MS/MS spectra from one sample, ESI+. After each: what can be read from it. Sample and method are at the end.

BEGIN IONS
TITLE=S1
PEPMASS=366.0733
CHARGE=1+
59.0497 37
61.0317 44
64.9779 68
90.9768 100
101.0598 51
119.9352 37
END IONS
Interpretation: Ion formula C18H17KNO5+; adduct and structure open. This ion alone may not settle the call. RT 3.0 min.

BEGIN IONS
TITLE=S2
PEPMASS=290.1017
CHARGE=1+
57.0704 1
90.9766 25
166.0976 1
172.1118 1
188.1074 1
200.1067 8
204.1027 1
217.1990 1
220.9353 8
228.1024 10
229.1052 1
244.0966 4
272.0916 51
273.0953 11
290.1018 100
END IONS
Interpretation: Best ion formula, uncertain: C15H16NO5+. This ion alone may not settle the call. Confidence 0.89. RT 2.9 min.
Fragment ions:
200.1067 C13H14NO+
228.1024 C14H14NO2+
244.0966 C14H14NO3+
272.0916 C15H14NO4+
290.1018 C15H16NO5+ (precursor)

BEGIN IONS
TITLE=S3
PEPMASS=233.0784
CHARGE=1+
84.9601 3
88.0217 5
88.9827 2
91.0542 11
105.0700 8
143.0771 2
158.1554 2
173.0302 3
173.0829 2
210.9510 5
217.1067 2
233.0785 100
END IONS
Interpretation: Likely formula C11H14O4 ([M+Na]+, ion C11H14NaO4+). RT 3.1 min.

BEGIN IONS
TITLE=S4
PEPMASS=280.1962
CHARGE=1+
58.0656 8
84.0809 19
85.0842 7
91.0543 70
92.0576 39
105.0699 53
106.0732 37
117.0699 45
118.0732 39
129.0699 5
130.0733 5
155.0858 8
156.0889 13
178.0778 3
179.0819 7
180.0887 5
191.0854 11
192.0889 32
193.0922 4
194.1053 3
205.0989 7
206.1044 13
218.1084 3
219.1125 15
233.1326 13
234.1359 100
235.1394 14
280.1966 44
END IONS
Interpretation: Low-mass fragments fit 58.0656 C3H8N+. Formula: undetermined. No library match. RT 2.9 min.

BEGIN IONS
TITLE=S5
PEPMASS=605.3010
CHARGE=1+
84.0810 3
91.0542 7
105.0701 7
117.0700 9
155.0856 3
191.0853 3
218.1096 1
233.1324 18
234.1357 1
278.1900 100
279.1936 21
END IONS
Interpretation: Low-mass fragments fit 117.0700 C9H9+, 105.0701 C8H9+, 91.0542 C7H7+. Formula: undetermined. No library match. RT 3.0 min.

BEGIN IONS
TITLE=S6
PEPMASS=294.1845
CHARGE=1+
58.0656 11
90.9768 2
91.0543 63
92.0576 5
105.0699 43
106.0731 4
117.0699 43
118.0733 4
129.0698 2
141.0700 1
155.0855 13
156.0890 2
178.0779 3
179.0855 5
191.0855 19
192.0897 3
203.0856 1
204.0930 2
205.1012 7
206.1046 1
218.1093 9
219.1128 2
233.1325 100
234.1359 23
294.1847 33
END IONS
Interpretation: [M+H]+ of C20H23NO, probably Amitriptylinoxide, C[N+](C)([O-])CCC=C1c2ccccc2CCc2ccccc21. Class: Dibenzocycloheptenes. Confidence 0.83. RT 3.0 min.
Fragment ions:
58.0656 C3H8N+ dimethyliminium
91.0543 C7H7+ benzyl/tropylium
105.0699 C8H9+
117.0699 C9H9+
155.0855 C12H11+
179.0855 C14H11+
191.0855 C15H11+
205.1012 C16H13+ (piece *C=C1c2ccccc2CCc2ccccc21)
233.1325 C18H17+ (piece *CCC=C1c2ccccc2CCc2ccccc21)
294.1847 C20H24NO+ (precursor)
Possible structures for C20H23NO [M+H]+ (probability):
Amitriptylinoxide, C[N+](C)([O-])CCC=C1c2ccccc2CCc2ccccc21, p=0.83
something else, p=0.17

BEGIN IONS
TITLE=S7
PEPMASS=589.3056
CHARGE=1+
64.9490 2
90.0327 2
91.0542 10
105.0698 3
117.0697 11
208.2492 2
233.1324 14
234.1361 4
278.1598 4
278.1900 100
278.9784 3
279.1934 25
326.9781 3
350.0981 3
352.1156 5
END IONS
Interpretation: Low-mass fragments fit 117.0697 C9H9+, 91.0542 C7H7+. Formula: undetermined. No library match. RT 3.0 min.

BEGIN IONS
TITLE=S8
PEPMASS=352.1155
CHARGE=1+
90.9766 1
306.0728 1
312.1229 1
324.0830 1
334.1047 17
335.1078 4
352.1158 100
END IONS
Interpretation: Likely formula C18H19NO5 ([M+Na]+, ion C18H19NNaO5+). Confidence 0.74. RT 3.0 min.
Fragment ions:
312.1229 C18H18NO4+
324.0830 C16H15NNaO5+
334.1047 C18H17NNaO4+
352.1158 C18H19NNaO5+ (precursor)

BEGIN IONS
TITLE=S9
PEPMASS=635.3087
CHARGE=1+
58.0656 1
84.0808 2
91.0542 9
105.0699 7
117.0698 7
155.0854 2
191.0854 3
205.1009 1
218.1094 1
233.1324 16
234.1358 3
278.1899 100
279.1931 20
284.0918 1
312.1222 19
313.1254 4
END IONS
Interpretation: Low-mass fragments fit 117.0698 C9H9+, 105.0699 C8H9+, 91.0542 C7H7+. Formula: undetermined. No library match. RT 2.9 min.

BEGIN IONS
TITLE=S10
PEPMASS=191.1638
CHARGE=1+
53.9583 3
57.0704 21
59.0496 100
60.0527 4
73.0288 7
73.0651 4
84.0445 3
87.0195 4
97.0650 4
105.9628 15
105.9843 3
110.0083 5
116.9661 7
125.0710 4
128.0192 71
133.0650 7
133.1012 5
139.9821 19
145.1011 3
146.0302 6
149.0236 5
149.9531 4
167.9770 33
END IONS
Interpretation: Likely formula C10H22O3 ([M+H]+, ion C10H23O3+). RT 2.9 min.

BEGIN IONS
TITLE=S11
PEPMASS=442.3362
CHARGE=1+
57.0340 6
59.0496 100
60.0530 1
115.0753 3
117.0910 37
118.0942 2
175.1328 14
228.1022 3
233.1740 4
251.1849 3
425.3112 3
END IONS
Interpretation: [M+NH4]+ of C21H44O8, probably PPG (7), CC(O)COC(C)COC(C)COC(C)COC(C)COC(C)COC(C)CO. Class: Organooxygen compounds. Confidence 0.86. RT 2.9 min.
Fragment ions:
57.0340 C3H5O+
59.0496 C3H7O+
117.0910 C6H13O2+
175.1328 C9H19O3+
Possible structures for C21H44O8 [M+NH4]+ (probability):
PPG (7), CC(O)COC(C)COC(C)COC(C)COC(C)COC(C)COC(C)CO, p=0.86
CC(O)COCC(C)OCC(C)OCC(C)OCC(C)OCC(C)OCC(C)O, p=0.03
something else, p=0.11

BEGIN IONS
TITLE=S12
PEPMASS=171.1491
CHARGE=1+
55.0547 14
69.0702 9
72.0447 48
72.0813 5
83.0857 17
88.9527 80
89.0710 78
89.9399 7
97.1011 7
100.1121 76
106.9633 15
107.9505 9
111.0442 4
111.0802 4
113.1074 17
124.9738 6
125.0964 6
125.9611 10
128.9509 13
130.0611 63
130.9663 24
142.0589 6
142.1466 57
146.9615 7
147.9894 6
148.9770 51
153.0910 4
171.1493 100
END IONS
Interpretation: Likely formula C9H18N2O ([M+H]+, ion C9H19N2O+). Confidence 0.89. RT 3.0 min.
Fragment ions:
55.0547 C4H7+
69.0702 C5H9+
72.0447 C3H6NO+
72.0813 C4H10N+
83.0857 C6H11+
89.0710 C3H9N2O+
97.1011 C7H13+
100.1121 C6H14N+
111.0802 C7H11O+
113.1074 C6H13N2+
125.0964 C8H13O+
171.1493 C9H19N2O+ (precursor)
Possible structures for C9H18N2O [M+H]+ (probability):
3-Cyclohexyl-1,1-dimethylurea, CN(C)C(=O)NC1CCCCC1, p=0.32
1-Cyclohexyl-3-ethylurea, CCNC(=O)NC1CCCCC1, p=0.04
something else, p=0.64

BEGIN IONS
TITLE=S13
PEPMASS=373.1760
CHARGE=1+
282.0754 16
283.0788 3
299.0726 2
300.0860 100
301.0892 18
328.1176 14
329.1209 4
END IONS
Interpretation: Losses from the precursor: C2H7N to 328.1176. Candidate ion formulas, none certain: C20H25N2O5+ (score 0.27, explains 50%). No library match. RT 3.0 min.

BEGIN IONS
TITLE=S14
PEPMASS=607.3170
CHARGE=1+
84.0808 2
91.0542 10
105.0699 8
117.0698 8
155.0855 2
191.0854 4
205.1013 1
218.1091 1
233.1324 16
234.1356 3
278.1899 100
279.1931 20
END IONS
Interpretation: Low-mass fragments fit 117.0698 C9H9+, 105.0699 C8H9+, 91.0542 C7H7+. Formula: undetermined. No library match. RT 2.9 min.

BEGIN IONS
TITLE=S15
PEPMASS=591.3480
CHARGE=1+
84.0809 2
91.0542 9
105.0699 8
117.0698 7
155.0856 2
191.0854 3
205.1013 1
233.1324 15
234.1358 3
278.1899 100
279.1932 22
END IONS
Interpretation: Low-mass fragments fit 117.0698 C9H9+, 105.0699 C8H9+, 91.0542 C7H7+. Candidate ion formulas, none certain: C28H51N2O11+ (score 0.08, explains 100%). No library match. RT 2.9 min.

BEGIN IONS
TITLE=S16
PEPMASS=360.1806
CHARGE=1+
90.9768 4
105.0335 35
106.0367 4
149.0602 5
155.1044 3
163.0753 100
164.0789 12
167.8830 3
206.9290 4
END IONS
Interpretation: [M+NH4]+ of C20H22O5; best candidate, uncertain: Di(propylene glycol) dibenzoate, CC(COCC(C)OC(=O)c1ccccc1)OC(=O)c1ccccc1. Class: Benzene and substituted derivatives. Confidence 0.63. RT 3.0 min.
Fragment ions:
105.0335 C7H5O+
149.0602 C9H9O2+
163.0753 C10H11O2+
Possible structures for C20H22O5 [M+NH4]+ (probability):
Di(propylene glycol) dibenzoate, CC(COCC(C)OC(=O)c1ccccc1)OC(=O)c1ccccc1, p=0.63
2-(2-benzoyloxypropoxy)propyl benzoate, CC(COC(=O)c1ccccc1)OCC(C)OC(=O)c1ccccc1, p=0.14
2-(1-benzoyloxypropan-2-yloxy)propyl benzoate, CC(COC(=O)c1ccccc1)OC(C)COC(=O)c1ccccc1, p=0.06
3-(3-benzoyloxypropoxy)propyl benzoate, O=C(OCCCOCCCOC(=O)c1ccccc1)c1ccccc1, p=0.04
something else, p=0.13

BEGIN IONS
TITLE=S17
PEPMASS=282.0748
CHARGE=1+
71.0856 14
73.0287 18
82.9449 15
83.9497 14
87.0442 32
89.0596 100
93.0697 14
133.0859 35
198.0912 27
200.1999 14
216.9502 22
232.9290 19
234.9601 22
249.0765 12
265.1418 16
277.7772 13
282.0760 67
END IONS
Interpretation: Low-mass fragments fit 93.0697 C7H9+, 89.0596 C4H9O2+, 87.0442 C4H7O2+, 73.0287 C3H5O2+, 71.0856 C5H11+. Often a marker: 89.0596 (polyethylene glycol unit); isomers are possible. Formula: undetermined. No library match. RT 3.0 min.

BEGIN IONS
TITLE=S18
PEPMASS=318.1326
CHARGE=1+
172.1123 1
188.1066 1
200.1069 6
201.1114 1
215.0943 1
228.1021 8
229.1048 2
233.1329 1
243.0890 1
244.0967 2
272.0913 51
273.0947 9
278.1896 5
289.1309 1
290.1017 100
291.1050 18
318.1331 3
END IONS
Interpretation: Likely formula C17H19NO5 ([M+H]+, ion C17H20NO5+). Confidence 0.88. RT 2.9 min.
Fragment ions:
200.1069 C13H14NO+
228.1021 C14H14NO2+
272.0913 C15H14NO4+
290.1017 C15H16NO5+
318.1331 C17H20NO5+ (precursor)

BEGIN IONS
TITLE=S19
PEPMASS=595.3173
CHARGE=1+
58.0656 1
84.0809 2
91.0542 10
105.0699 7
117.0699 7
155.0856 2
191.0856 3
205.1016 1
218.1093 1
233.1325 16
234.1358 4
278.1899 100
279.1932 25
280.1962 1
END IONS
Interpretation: Low-mass fragments fit 117.0699 C9H9+, 105.0699 C8H9+, 91.0542 C7H7+. Formula: undetermined. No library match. RT 2.9 min.

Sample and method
Species: Homo sapiens
MS platform: Q Exactive
Extract: ethanol-water (9:1)
Method: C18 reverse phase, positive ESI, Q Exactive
